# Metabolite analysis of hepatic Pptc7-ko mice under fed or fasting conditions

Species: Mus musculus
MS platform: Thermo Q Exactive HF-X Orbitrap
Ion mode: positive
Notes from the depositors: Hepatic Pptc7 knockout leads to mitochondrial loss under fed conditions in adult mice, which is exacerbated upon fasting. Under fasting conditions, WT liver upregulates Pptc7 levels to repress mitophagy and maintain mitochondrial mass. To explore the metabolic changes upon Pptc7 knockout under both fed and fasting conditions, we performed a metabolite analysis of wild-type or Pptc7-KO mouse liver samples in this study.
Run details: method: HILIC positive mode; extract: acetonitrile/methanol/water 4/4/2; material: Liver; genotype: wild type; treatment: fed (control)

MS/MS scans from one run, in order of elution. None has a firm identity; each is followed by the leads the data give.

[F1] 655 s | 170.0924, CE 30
109.0764 ... 14 [C6H9N2+ (loss of CH3NO2)]; 124.0872 ... 100 [C6H10N3+ (loss of CH2O2)]; 170.0924 ... 37 [precursor]
-> Tentatively 1-Methyl-L-histidine, Cn1cnc(CC(N)C(=O)O)c1 (C7H11N3O2, [M+H]+). Confidence 0.60.
Candidates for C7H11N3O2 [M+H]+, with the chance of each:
  1-Methyl-L-histidine, Cn1cnc(CC(N)C(=O)O)c1: 60%
  3-methylhistidine, Cn1cncc1CC(N)C(=O)O: 4%
  other: 36%

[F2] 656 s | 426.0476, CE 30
97.0289 ... 5 [C5H5O2+]; 104.1075 ... 54 [C5H14NO+]; 136.0620 ... 100; 184.0734 ... 10; 348.0702 ... 6
-> Likely formula C11H16N5O9PS ([M+H]+, ion C11H17N5O9PS+). Confidence 0.81.
Candidates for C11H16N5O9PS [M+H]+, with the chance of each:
  CS(=O)(=O)OP(=O)(O)OCC1OC(n2cnc3c(N)ncnc32)C(O)C1O (in silico): 19%
  Nc1ncnc2c1ncn2C1OC(COP(=O)(O)CS(=O)(=O)O)C(O)C1O: 4%
  other: 77%

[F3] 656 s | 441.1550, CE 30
97.0290 ... 7 [C5H5O2+]; 98.0606 ... 20 [C5H8NO+]; 136.0620 ... 56 [C5H6N5+]; 144.0657 ... 100 [C6H10NO3+]; 145.0319 ... 6 [C6H9O2S+]; 163.0424 ... 5 [C6H11O3S+]; 250.0936 ... 18 [C10H12N5O3+ (loss of C7H13NO3S)]; 298.0970 ... 12 [C11H16N5O3S+ (loss of C6H9NO3)]
-> Tentatively CC(=O)NC(CC[S+](C)CC1OC(n2cnc3c(N)ncnc32)C(O)C1O)C(=O)O (C17H25N6O6S, [M]+). Confidence 0.68.
Candidates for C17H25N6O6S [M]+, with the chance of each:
  CC(=O)NC(CC[S+](C)CC1OC(n2cnc3c(N)ncnc32)C(O)C1O)C(=O)O: 68%
  C[S+](CCCC(=O)NCC(=O)O)CC1OC(n2cnc3c(N)ncnc32)C(O)C1O (in silico): 3%
  other: 29%

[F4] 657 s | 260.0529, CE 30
60.0451 ... 5 [C2H6NO+]; 84.0814 ... 7 [C5H10N+ (loss of CH5O8P)]; 86.0606 ... 4 [C4H8NO+ (loss of C2H7O7P)]; 88.0399 ... 100 [C3H6NO2+ (loss of C3H9O6P)]; 98.9847 ... 72 [H4O4P+ (loss of C6H11NO4)]; 106.0503 ... 27 [C3H8NO3+ (loss of C3H7O5P)]; 129.1024 ... 10; 130.0864 ... 13 [C6H12NO2+ (loss of H3O6P)]; 147.1128 ... 12; 173.0210 ... 57 [C3H10O6P+ (loss of C3H5NO2)]; 242.0845 ... 7
-> [M+H]+ of C6H14NO8P, probably glycero-3-phosphoserine, NC(COP(=O)(O)OCC(O)CO)C(=O)O. Confidence 0.73.
Candidates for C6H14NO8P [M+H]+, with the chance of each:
  glycero-3-phosphoserine, NC(COP(=O)(O)OCC(O)CO)C(=O)O: 73%
  NC(COP(=O)(O)OC(CO)CO)C(=O)O: 5%
  other: 22%

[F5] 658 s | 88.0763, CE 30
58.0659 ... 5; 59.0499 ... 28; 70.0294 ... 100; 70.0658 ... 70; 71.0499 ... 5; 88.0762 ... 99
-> Mass differences fit H2O to 70.0658. Small ions: 71.0499 C4H7O+, 70.0658 C4H8N+. Often a marker: 70.0658 (proline immonium); isomers are possible.

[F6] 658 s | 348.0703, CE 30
97.0289 ... 4 [C5H5O2+]; 136.0620 ... 100 [C5H6N5+]
-> [M+H]+ of C10H14N5O7P; a weak lead is adenosine 5'-monophosphate, Nc1ncnc2c1ncn2C1OC(COP(=O)(O)O)C(O)C1O or something close to it. This scan alone may not settle the call. Confidence 0.55.
Candidates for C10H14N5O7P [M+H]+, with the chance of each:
  adenosine 5'-monophosphate, Nc1ncnc2c1ncn2C1OC(COP(=O)(O)O)C(O)C1O: 40%
  2'-Adenylic acid, Nc1ncnc2c1ncn2C1OC(CO)C(O)C1OP(=O)(O)O: 6%
  3'-AMP, Nc1ncnc2c1ncn2C1OC(CO)C(OP(=O)(O)O)C1O: 5%
  Alpha-adenosine monophosphate, Nc1ncnc2ncn(C3OC(COP(=O)(O)O)C(O)C3O)c12: 3%
  other: 46%

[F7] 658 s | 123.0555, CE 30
78.0344 ... 2 [C5H4N+ (loss of CH3NO)]; 80.0501 ... 22 [C5H6N+ (loss of HNCO)]; 96.0449 ... 6 [C5H6NO+ (loss of HCN)]; 106.0292 ... 2 [C6H4NO+ (loss of NH3)]; 123.0556 ... 100 [precursor]
-> Tentatively Nicotinamide, NC(=O)c1cccnc1 (C6H6N2O, [M+H]+). Class: Pyridines and derivatives. Confidence 0.65.
Candidates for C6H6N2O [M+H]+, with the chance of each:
  Nicotinamide, NC(=O)c1cccnc1: 65%
  other: 35%

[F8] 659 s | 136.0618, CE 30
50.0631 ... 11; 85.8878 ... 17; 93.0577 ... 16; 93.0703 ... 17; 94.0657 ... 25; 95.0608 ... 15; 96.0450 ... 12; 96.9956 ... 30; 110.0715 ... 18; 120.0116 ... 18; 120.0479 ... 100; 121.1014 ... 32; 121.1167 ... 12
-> Composition C5H6N5+; not identified further. May be an in-source fragment. Some main peaks are unassigned, so the spectrum may be mixed.

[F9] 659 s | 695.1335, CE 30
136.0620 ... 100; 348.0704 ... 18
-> Composition C20H29N10O14P2+; not identified further. Confidence 0.99.
Candidates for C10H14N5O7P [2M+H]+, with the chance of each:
  adenosine 5'-monophosphate, Nc1ncnc2c1ncn2C1OC(COP(=O)(O)O)C(O)C1O: 30%
  other: 70%

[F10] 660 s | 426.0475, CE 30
97.0290 ... 12 [C5H5O2+]; 136.0620 ... 100 [C5H6N5+]
-> Likely formula C11H16N5O9PS ([M+H]+, ion C11H17N5O9PS+). Confidence 0.86.
Candidates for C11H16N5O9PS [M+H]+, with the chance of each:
  CS(=O)(=O)OP(=O)(O)OCC1OC(n2cnc3c(N)ncnc32)C(O)C1O (in silico): 19%
  Nc1ncnc2c1ncn2C1OC(COP(=O)(O)CS(=O)(=O)O)C(O)C1O: 4%
  other: 77%

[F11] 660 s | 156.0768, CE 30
95.0610 ... 6 [C5H7N2+ (loss of CH3NO2)]; 110.0718 ... 100 [C5H8N3+ (loss of CH2O2)]; 156.0770 ... 27 [precursor]
-> [M+H]+ of C6H9N3O2; a weak lead is histidine, NC(Cc1c[nH]cn1)C(=O)O or something close to it. Confidence 0.56.
Candidates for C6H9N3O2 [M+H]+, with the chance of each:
  histidine, NC(Cc1c[nH]cn1)C(=O)O: 47%
  other: 53%

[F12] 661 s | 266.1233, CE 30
120.0658 ... 4 [C4H10NO3+ (loss of C6H10O4)]; 136.0620 ... 100 [C4H10NO4+ (loss of C6H10O3)]
-> Likely formula C10H19NO7 ([M+H]+, ion C10H20NO7+). This scan alone may not settle the call. Confidence 0.91. The spectrum may be mixed.
Candidates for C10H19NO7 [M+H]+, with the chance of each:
  CCC(NC(C=O)C(O)C(O)C(O)CO)C(=O)O: 12%
  O=CC(NCCCC(=O)O)C(O)C(O)C(O)CO (in silico): 6%
  CC(CC(=O)O)NC(C=O)C(O)C(O)C(O)CO (in silico): 4%
  other: 78%

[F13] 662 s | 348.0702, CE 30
97.0289 ... 5 [C5H5O2+]; 136.0620 ... 100
-> [M+H]+ of C10H14N5O7P; a weak lead is adenosine 5'-monophosphate, Nc1ncnc2c1ncn2C1OC(COP(=O)(O)O)C(O)C1O or something close to it. Confidence 0.59.
Candidates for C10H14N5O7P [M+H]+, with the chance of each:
  adenosine 5'-monophosphate, Nc1ncnc2c1ncn2C1OC(COP(=O)(O)O)C(O)C1O: 44%
  2'-Adenylic acid, Nc1ncnc2c1ncn2C1OC(CO)C(O)C1OP(=O)(O)O: 8%
  3'-AMP, Nc1ncnc2c1ncn2C1OC(CO)C(OP(=O)(O)O)C1O: 5%
  Alpha-adenosine monophosphate, Nc1ncnc2ncn(C3OC(COP(=O)(O)O)C(O)C3O)c12: 4%
  other: 39%

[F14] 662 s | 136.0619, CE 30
94.0405 ... 3 [C4H4N3+ (loss of CH2N2)]; 119.0355 ... 7 [C5H3N4+ (loss of NH3)]; 136.0620 ... 100 [precursor]
-> Composition C5H6N5+; not identified further. May be an in-source fragment. Confidence 1.00.

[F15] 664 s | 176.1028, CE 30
60.0564 ... 22; 70.0294 ... 5 [C3H4NO+ (loss of C3H10N2O2)]; 70.0658 ... 19 [C4H8N+ (loss of C2H6N2O3)]; 74.0243 ... 8 [C2H4NO2+ (loss of C4H10N2O)]; 86.0719 ... 6 [C3H8N3+ (loss of C3H6O3)]; 88.0399 ... 100 [C3H6NO2+ (loss of C3H8N2O)]; 112.0509 ... 23 [C4H6N3O+ (loss of C2H8O2)]; 113.0713 ... 30 [C5H9N2O+ (loss of CH5NO2)]; 114.0553 ... 5; 115.0869 ... 11 [C5H11N2O+ (loss of CH3NO2)]; 116.0346 ... 26 [C4H6NO3+ (loss of C2H8N2)]; 116.0457 ... 6 [C3H6N3O2+ (loss of C3H8O)]; 116.0709 ... 11 [C5H10NO2+ (*CCCC(N)C(=O)O)]; 130.0613 ... 22 [C4H8N3O2+ (loss of C2H6O)]; 131.0453 ... 46 [C4H7N2O3+ (loss of C2H7N)]; 134.0450 ... 79; 158.0562 ... 33; 159.0765 ... 68 [C6H11N2O3+ (loss of NH3)]
-> [M+H]+ of C6H13N3O3, probably Citrulline, NC(=O)NCCCC(N)C(=O)O. This scan alone may not settle the call. Confidence 0.89. The spectrum may be mixed.
Candidates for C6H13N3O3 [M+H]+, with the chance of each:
  Citrulline, NC(=O)NCCCC(N)C(=O)O: 89%
  other: 11%

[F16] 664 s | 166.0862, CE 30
74.0243 ... 9 [C2H4NO2+ (loss of C7H8)]; 106.0402 ... 9; 120.0200 ... 7; 120.0810 ... 88 [C8H10N+ (loss of CH2O2)]; 123.0922 ... 4; 124.0871 ... 42; 125.0253 ... 10; 125.0598 ... 5 [C7H9O2+ (loss of C2H3N)]; 125.0710 ... 5; 137.1073 ... 7; 142.0349 ... 8; 143.0356 ... 41; 148.0756 ... 15 [C9H10NO+ (loss of H2O)]; 161.0464 ... 7; 166.0862 ... 100 [precursor]
-> [M+H]+ of C9H11NO2; a weak lead is Phenylalanine, NC(Cc1ccccc1)C(=O)O or something close to it. Confidence 0.68.
Candidates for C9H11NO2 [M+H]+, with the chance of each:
  Phenylalanine, NC(Cc1ccccc1)C(=O)O: 43%
  other: 57%

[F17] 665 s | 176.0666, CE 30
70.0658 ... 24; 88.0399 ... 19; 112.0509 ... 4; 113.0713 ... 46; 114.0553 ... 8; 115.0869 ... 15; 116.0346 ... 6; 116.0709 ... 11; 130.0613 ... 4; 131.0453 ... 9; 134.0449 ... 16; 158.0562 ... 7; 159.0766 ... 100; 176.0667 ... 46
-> Tentatively Guanidinosuccinate, N=C(N)NC(CC(=O)O)C(=O)O (C5H9N3O4, [M+H]+). The spectrum may be mixed.

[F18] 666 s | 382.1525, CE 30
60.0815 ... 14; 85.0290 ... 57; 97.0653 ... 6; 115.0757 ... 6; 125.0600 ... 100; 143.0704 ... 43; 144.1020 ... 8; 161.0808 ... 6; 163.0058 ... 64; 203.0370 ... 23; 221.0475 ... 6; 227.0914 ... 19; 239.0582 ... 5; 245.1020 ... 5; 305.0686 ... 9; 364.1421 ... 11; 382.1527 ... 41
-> Small ions: 144.1020 C7H14NO2+, 143.0704 C7H11O3+, 125.0600 C7H9O2+, 115.0757 C6H11O2+, 97.0653 C6H9O+, 85.0290 C4H5O2+. Often a marker: 85.0290 (the acylcarnitine marker); isomers are possible. Tentative formulas, best first: C17H25N3O5P+ 0.37.

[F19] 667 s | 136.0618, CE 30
94.0405 ... 2 [C4H4N3+ (loss of CH2N2)]; 119.0355 ... 5 [C5H3N4+ (loss of NH3)]; 136.0619 ... 100 [precursor]
-> Composition C5H6N5+; not identified further. May be an in-source fragment. Confidence 1.00.

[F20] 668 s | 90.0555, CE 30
61.0290 ... 8 [C2H5O2+ (loss of CH3N)]; 64.8976 ... 4; 72.0450 ... 100 [C3H6NO+ (loss of H2O)]; 72.0815 ... 32; 73.0291 ... 5 [C3H5O2+ (loss of NH3)]; 90.0555 ... 78 [precursor]
-> Likely formula C3H7NO2 ([M+H]+, ion C3H8NO2+). Confidence 0.75.
Candidates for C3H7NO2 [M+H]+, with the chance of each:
  Alanine, CC(N)C(=O)O: 18%
  1-amino-1-hydroxypropan-2-one, CC(=O)C(N)O: 6%
  Lactamide, CC(O)C(N)=O: 3%
  other: 73%

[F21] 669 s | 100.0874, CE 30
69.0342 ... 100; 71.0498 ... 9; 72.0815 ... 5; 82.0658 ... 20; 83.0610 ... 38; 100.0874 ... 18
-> Mass differences fit NH3 to 83.0610. Small ions: 83.0610 C4H7N2+, 72.0815 C4H10N+, 71.0498 C4H7O+. The spectrum may be mixed.

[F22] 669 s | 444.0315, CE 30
97.0289 ... 5 [C5H5O2+]; 152.0568 ... 100
-> [M+H]+ of C10H15N5O11P2, probably Guanosine diphosphate, Nc1nc(=O)c2ncn(C3OC(COP(=O)(O)OP(=O)(O)O)C(O)C3O)c2[nH]1. Confidence 0.74.
Candidates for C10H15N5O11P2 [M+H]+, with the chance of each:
  Guanosine diphosphate, Nc1nc(=O)c2ncn(C3OC(COP(=O)(O)OP(=O)(O)O)C(O)C3O)c2[nH]1: 74%
  other: 26%

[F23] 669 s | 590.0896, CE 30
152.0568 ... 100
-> Likely GDP-L-fucose, CC1OC(OP(=O)(O)OP(=O)(O)OCC2OC(n3cnc4c(=O)[nH]c(N)nc43)C(O)C2O)C(O)C(O)C1O or a close isomer (C16H25N5O15P2, [M+H]+). Class: Purine nucleotides. Confidence 0.74.
Candidates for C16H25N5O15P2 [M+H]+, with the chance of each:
  GDP-L-fucose, CC1OC(OP(=O)(O)OP(=O)(O)OCC2OC(n3cnc4c(=O)[nH]c(N)nc43)C(O)C2O)C(O)C(O)C1O: 74%
  CC(OP(=O)(OCC1OC(n2cnc3c(=O)[nH]c(N)nc32)C(O)C1O)OP(=O)(O)O)C(O)C(O)C(O)C=O: 5%
  other: 21%

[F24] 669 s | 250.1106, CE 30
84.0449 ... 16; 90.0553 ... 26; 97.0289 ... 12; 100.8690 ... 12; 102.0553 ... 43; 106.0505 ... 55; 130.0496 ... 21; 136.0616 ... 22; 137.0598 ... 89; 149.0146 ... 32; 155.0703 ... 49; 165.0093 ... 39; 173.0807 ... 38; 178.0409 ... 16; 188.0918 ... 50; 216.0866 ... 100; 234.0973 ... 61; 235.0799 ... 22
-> Tentative composition C10H18NO6+. The selected precursor is its M+2 isotope peak. Confidence 0.55.

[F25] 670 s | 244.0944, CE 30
72.0815 ... 100 [C4H10N+ (loss of C3H9O6P)]; 90.0919 ... 4 [C4H12NO+ (loss of C3H7O5P)]
-> Tentatively CN(C)CCOP(=O)(O)OCC(O)CO (C7H18NO6P, [M+H]+). Confidence 0.53.
Candidates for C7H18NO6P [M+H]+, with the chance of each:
  CN(C)CCOP(=O)(O)OCC(O)CO: 53%
  other: 47%
